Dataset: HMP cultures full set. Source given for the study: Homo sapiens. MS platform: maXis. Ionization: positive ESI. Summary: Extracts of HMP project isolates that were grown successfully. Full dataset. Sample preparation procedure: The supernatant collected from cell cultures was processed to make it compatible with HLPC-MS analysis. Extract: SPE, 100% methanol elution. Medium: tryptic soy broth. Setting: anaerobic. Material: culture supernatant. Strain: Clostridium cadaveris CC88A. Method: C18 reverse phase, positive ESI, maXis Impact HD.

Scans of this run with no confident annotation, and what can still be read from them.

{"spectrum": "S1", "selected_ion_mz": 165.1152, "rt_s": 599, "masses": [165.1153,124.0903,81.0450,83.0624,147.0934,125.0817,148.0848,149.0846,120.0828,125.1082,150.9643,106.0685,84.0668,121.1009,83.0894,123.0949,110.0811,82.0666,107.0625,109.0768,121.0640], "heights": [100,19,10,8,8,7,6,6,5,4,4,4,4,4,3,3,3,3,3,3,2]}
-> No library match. No confident formula. Small ions: 121.1009 C9H13+, 109.0768 C6H9N2+, 81.0450 C4H5N2+.

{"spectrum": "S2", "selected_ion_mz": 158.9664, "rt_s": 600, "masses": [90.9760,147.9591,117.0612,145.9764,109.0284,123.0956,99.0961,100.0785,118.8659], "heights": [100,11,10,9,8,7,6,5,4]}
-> Likely inorganic or metal-containing ion. A better scan would help confirm this.

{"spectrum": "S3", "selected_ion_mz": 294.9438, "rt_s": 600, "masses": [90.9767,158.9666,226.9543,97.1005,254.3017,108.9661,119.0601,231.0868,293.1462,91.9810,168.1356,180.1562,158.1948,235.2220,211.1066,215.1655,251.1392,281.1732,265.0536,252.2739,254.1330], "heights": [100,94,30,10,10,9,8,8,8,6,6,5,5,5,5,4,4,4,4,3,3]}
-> Likely inorganic or metal-containing ion.
